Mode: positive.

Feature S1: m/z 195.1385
'85.0652' '22' <C5H9O+> | '89.0603' '100' | '92.1033' '47' | '121.1016' '29' <C9H13+ (loss of C3H6O2)> | '137.0964' '67' <C9H13O+ (loss of C3H6O)> | '153.0916' '25' <C9H13O2+ (loss of C3H6)> | '154.1204' '68' | '157.8859' '22' | '164.0446' '22' | '195.1385' '62' <C12H19O2+ precursor>
Interpretation: Ion C12H19O2+, likely [M+H]+ of C12H18O2; structure open. The spectrum may be mixed. tR 1.7 min. CE 30.
Ranked candidates for C12H18O2 [M+H]+: 0.22 C=C(C)C1CC=C(C)C(OC(C)=O)C1 | 0.78 something else

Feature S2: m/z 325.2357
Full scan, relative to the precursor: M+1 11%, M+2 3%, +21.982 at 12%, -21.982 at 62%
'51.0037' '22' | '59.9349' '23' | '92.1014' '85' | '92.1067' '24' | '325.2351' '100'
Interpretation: Best ion formula, uncertain: C17H34NaO4+. This ion alone may not settle the call. Some main peaks are unassigned, so the spectrum may be mixed. tR 1.6 min. CE 30.

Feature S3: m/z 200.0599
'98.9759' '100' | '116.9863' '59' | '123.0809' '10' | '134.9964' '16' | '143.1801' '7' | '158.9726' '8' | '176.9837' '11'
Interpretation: Reads as calcium adduct ion (CaC7H14NO3+). The spectrum may be mixed. tR 1.9 min. CE 30.

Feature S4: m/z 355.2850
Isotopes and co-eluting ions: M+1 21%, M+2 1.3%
'57.0709' '38' <C4H9+> | '71.0863' '90' <C5H11+> | '81.0705' '43' <C6H9+> | '92.1023' '71' | '95.0862' '100' <C7H11+> | '97.1017' '57' <C7H13+> | '109.1020' '50' <C8H13+> | '123.1169' '36' <C9H15+> | '155.1433' '51' <C10H19O+> | '355.2841' '69' <C21H39O4+ precursor>
Interpretation: Best ion formula, uncertain: C21H39O4+. tR 1.6 min. CE 30.

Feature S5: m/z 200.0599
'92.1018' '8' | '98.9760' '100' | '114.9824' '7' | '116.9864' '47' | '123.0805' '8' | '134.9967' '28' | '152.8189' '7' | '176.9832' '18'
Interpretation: Reads as calcium adduct ion (CaC7H14NO3+). The spectrum may be mixed. tR 1.6 min. CE 30.

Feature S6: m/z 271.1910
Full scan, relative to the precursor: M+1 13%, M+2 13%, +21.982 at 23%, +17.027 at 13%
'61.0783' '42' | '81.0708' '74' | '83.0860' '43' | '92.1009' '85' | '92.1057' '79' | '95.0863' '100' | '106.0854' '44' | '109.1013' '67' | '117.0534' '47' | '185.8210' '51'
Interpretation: Best ion formula, uncertain: C15H27O4+. A better scan would help confirm this. tR 1.8 min. CE 30.

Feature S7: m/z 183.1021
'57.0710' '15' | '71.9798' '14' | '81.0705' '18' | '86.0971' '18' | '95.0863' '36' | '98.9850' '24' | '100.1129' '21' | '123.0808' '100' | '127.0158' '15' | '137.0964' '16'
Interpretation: Neutral losses: C2H4O2 to 123.0808. Fragments with one fitting formula: 95.0863 C7H11+, 81.0705 C6H9+, 57.0710 C4H9+. The spectrum may be mixed. tR 1.8 min. CE 30.

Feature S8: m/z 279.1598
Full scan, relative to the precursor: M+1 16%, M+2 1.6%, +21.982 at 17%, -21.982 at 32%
'51.9103' '2' | '57.0709' '24' <C4H9+> | '59.0282' '2' | '75.1015' '2' | '89.8938' '2' | '92.1010' '3' | '98.9757' '3' | '149.0236' '100' <C8H5O3+> | '165.1617' '2'
Interpretation: [M+H]+ of C16H22O4; best candidate, uncertain: MEHP, CCCCC(CC)COC(=O)c1ccccc1C(=O)O. Likely class: Benzene and substituted derivatives. tR 1.6 min. CE 30.
Ranked candidates for C16H22O4 [M+H]+: 0.53 MEHP, CCCCC(CC)COC(=O)c1ccccc1C(=O)O | 0.08 Dibutyl phthalate, CCCCOC(=O)c1ccccc1C(=O)OCCCC | 0.06 Octyl hydrogen phthalate, CCCCCCCCOC(=O)c1ccccc1C(=O)O | 0.04 Diisobutyl phthalate, CC(C)COC(=O)c1ccccc1C(=O)OCC(C)C | 0.29 something else

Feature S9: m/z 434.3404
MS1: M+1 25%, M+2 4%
'82.8959' '18' | '86.0973' '74' <C5H12N+> | '92.1036' '56' | '125.0002' '64' <C2H6O4P+> | '129.1069' '22' | '184.0734' '68' <C5H15NO4P+> | '420.0342' '18' | '434.3405' '100' <C23H49NO4P+ precursor>
Interpretation: Ion C23H49NO4P+, likely [M+H]+ of C23H48NO4P; structure open. Likely class: Organonitrogen compounds. tR 1.7 min. CE 30.
Ranked candidates for C23H48NO4P [M+H]+: 0.14 oleylphosphocholine, CCCCCCCCC=CCCCCCCCCOP(=O)([O-])OCC[N+](C)(C)C | 0.86 something else

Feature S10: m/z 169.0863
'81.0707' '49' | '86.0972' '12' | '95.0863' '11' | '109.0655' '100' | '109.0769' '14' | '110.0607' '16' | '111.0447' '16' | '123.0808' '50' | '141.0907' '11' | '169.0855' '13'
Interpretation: Neutral losses: CH2O2 to 123.0808, C2H4O2 to 109.0655. Fragments with one fitting formula: 111.0447 C6H7O2+, 110.0607 C6H8NO+, 109.0769 C6H9N2+, 109.0655 C7H9O+, 95.0863 C7H11+, 81.0707 C6H9+. The spectrum may be mixed. tR 1.8 min. CE 30.

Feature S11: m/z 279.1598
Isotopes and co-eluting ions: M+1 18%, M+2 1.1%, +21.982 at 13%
'57.0709' '22' <C4H9+> | '98.9758' '3' | '149.0236' '100' <C8H5O3+> | '158.0900' '2'
Interpretation: Tentatively Diisobutyl phthalate, CC(C)COC(=O)c1ccccc1C(=O)OCC(C)C or a related isomer (C16H22O4, [M+H]+). Likely class: Benzene and substituted derivatives. tR 1.8 min. CE 30.
Ranked candidates for C16H22O4 [M+H]+: 0.30 Dibutyl phthalate, CCCCOC(=O)c1ccccc1C(=O)OCCCC | 0.15 Diisobutyl phthalate, CC(C)COC(=O)c1ccccc1C(=O)OCC(C)C | 0.06 MEHP, CCCCC(CC)COC(=O)c1ccccc1C(=O)O | 0.04 Octyl hydrogen phthalate, CCCCCCCCOC(=O)c1ccccc1C(=O)O | 0.45 something else

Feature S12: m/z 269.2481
'69.0707' '100' <C5H9+> | '83.0864' '63' <C6H11+> | '92.1037' '63' | '102.8917' '46' | '109.1017' '87' <C8H13+> | '123.1173' '93' <C9H15+> | '244.2327' '53'
Interpretation: Best ion formula, uncertain: C17H33O2+. The spectrum may be mixed. tR 1.8 min. CE 30.
Ranked candidates for C17H32O2 [M+H]+: 0.11 12Z-Pentadecenyl acetate, CCC=CCCCCCCCCCCCOC(C)=O | 0.03 [(E)-11-methyltetradec-12-enyl] acetate, CC=CC(C)CCCCCCCCCCOC(C)=O | 0.86 something else

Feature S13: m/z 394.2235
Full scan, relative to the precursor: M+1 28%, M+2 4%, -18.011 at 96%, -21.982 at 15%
'92.1045' '20' | '111.1000' '10' | '135.0807' '29' <C9H11O+> | '174.8020' '14' | '209.1174' '100' <C12H17O3+> | '283.2780' '13' | '311.9014' '14'
Interpretation: [M+NH4]+ of C21H28O6, probably Bisphenol A bis(2,3-dihydroxypropyl) ether, CC(C)(c1ccc(OCC(O)CO)cc1)c1ccc(OCC(O)CO)cc1. A better scan would help confirm this. tR 1.8 min. CE 30.
Ranked candidates for C21H28O6 [M+NH4]+: 0.78 Bisphenol A bis(2,3-dihydroxypropyl) ether, CC(C)(c1ccc(OCC(O)CO)cc1)c1ccc(OCC(O)CO)cc1 | 0.22 something else

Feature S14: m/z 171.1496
'55.0552' '8' <C4H7+> | '72.0453' '42' <C3H6NO+ (loss of C6H13N)> | '83.0862' '18' <C6H11+ (loss of C3H8N2O)> | '89.0717' '73' <C3H9N2O+ (loss of C6H10)> | '93.0706' '10' <C7H9+ (loss of C2H10N2O)> | '107.0865' '10' <C8H11+ (loss of CH8N2O)> | '108.9969' '6' | '111.0810' '23' <C7H11O+ (loss of C2H8N2)> | '125.0964' '19' <C8H13O+ (loss of CH6N2)> | '171.1497' '100' <C9H19N2O+ precursor>
Interpretation: [M+H]+ of C9H18N2O; best candidate, uncertain: 3-Cyclohexyl-1,1-dimethylurea, CN(C)C(=O)NC1CCCCC1. The spectrum may be mixed. tR 1.7 min. CE 30.
Ranked candidates for C9H18N2O [M+H]+: 0.63 3-Cyclohexyl-1,1-dimethylurea, CN(C)C(=O)NC1CCCCC1 | 0.37 something else

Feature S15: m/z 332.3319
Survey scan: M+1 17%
'91.0548' '68' <C7H7+> | '119.0858' '100' <C9H11+> | '211.0065' '58' | '256.9836' '62'
Interpretation: Best ion formula, uncertain: C23H42N+. tR 1.7 min. CE 30.

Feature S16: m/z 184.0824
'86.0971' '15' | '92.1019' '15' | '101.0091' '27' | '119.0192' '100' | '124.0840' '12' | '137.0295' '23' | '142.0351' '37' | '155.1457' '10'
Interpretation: Neutral losses: C3H6 to 142.0351. tR 1.8 min. CE 30.

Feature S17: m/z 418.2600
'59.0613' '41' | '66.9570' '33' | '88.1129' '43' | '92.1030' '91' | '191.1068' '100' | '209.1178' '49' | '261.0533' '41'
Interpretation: Best ion formula, uncertain: C24H36NO5+. This ion alone may not settle the call. Some main peaks are unassigned, so the spectrum may be mixed. The spectrum may be mixed. tR 1.6 min. CE 30.

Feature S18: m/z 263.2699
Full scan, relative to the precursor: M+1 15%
'119.0195' '8' | '124.0910' '4' | '132.1385' '100' <C7H18NO+> | '146.1541' '8' <C8H20NO+> | '164.9308' '6' | '179.0785' '4'
Interpretation: Best ion formula, uncertain: C14H35N2O2+. A better scan would help confirm this. tR 1.7 min. CE 30.

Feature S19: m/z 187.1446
'60.0817' '22' <C3H10N+> | '65.9079' '8' | '145.0975' '100' <C6H13N2O2+ (loss of C3H6)> | '147.9026' '9' | '187.1463' '22' <C9H19N2O2+ precursor>
Interpretation: Best ion formula, uncertain: C9H19N2O2+. The spectrum may be mixed. tR 1.9 min. CE 30.

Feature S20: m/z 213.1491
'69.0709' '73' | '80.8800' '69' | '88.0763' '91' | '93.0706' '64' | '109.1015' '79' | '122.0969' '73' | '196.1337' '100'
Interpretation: Best ion formula, uncertain: C12H21O3+. A better scan would help confirm this. Some main peaks are unassigned, so the spectrum may be mixed. The spectrum may be mixed. tR 1.6 min. CE 30.

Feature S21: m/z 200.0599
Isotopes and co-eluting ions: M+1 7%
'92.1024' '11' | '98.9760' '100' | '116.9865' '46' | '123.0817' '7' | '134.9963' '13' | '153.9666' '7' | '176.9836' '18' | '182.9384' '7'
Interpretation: Reads as calcium adduct ion (CaC7H14NO3+). tR 1.7 min. CE 30.

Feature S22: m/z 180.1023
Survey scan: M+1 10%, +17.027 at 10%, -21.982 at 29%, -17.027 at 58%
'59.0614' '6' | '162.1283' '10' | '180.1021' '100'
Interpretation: Best ion formula, uncertain: C10H14NO2+. A better scan would help confirm this. tR 1.7 min. CE 30.

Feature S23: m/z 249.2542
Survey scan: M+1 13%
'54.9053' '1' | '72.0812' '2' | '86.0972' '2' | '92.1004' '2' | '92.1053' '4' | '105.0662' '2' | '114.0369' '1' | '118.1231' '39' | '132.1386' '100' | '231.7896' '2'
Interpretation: Fragments with one fitting formula: 132.1386 C7H18NO+, 118.1231 C6H16NO+. tR 1.8 min. CE 30.

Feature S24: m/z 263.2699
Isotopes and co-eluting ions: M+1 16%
'69.0021' '3' | '69.0756' '3' | '81.0707' '4' <C6H9+> | '86.0971' '4' | '106.1415' '3' | '132.1385' '100' <C7H18NO+> | '146.1540' '4' | '164.9301' '5' | '179.0759' '5'
Interpretation: Best ion formula, uncertain: C14H35N2O2+. A better scan would help confirm this. tR 1.8 min. CE 30.

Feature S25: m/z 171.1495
'55.0551' '8' <C4H7+> | '72.0453' '40' <C3H6NO+ (loss of C6H13N)> | '83.0862' '20' <C6H11+ (loss of C3H8N2O)> | '89.0717' '71' <C3H9N2O+ (loss of C6H10)> | '92.1025' '15' | '93.0708' '9' <C7H9+ (loss of C2H10N2O)> | '109.1025' '7' <C8H13+ (loss of CH6N2O)> | '111.0809' '16' <C7H11O+ (loss of C2H8N2)> | '153.0919' '11' | '171.1497' '100' <C9H19N2O+ precursor>
Interpretation: [M+H]+ of C9H18N2O; best candidate, uncertain: 3-Cyclohexyl-1,1-dimethylurea, CN(C)C(=O)NC1CCCCC1. The spectrum may be mixed. tR 1.5 min. CE 30.
Ranked candidates for C9H18N2O [M+H]+: 0.64 3-Cyclohexyl-1,1-dimethylurea, CN(C)C(=O)NC1CCCCC1 | 0.36 something else

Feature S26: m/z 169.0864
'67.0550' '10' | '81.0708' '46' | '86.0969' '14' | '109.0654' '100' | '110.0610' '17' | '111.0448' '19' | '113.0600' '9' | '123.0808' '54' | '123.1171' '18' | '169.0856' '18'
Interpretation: Neutral losses: CH2O2 to 123.0808, C2H4O2 to 109.0654. Fragments with one fitting formula: 111.0448 C6H7O2+, 110.0610 C6H8NO+, 81.0708 C6H9+, 67.0550 C5H7+. The spectrum may be mixed. tR 1.7 min. CE 30.

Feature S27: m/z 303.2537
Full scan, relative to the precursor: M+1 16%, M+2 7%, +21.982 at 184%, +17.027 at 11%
'57.0708' '83' <C4H9+> | '71.0864' '100' <C5H11+> | '85.1018' '70' <C6H13+> | '92.1013' '36' | '92.1062' '29' | '95.0860' '43' <C7H11+> | '97.1010' '35' <C7H13+> | '114.0808' '23' | '285.2420' '37' | '297.1682' '25'
Interpretation: Ion C17H35O4+, likely [M+H]+ of C17H34O4; structure open. A better scan would help confirm this. tR 1.8 min. CE 30.

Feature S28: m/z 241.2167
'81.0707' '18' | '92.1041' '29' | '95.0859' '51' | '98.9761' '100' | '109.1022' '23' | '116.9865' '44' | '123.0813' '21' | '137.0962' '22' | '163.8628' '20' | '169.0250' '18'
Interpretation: Fragments with one fitting formula: 109.1022 C8H13+, 95.0859 C7H11+, 81.0707 C6H9+. The spectrum may be mixed. tR 1.9 min. CE 30.

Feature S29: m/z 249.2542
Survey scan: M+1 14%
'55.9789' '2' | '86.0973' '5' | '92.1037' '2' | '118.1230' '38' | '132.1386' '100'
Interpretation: Fragments with one fitting formula: 132.1386 C7H18NO+, 118.1230 C6H16NO+. tR 1.6 min. CE 30.

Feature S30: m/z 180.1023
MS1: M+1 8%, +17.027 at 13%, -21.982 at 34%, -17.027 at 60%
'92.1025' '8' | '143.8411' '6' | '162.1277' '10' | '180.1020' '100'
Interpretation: Best ion formula, uncertain: C10H14NO2+. tR 1.8 min. CE 30.

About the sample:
Species: Homo sapiens
Acquired on: Thermo Q Exactive Orbitrap
Extract: methanol
Strain: A375
Material: melanoma cells
Method: positive ion mode, C18 reversed phase
Sample: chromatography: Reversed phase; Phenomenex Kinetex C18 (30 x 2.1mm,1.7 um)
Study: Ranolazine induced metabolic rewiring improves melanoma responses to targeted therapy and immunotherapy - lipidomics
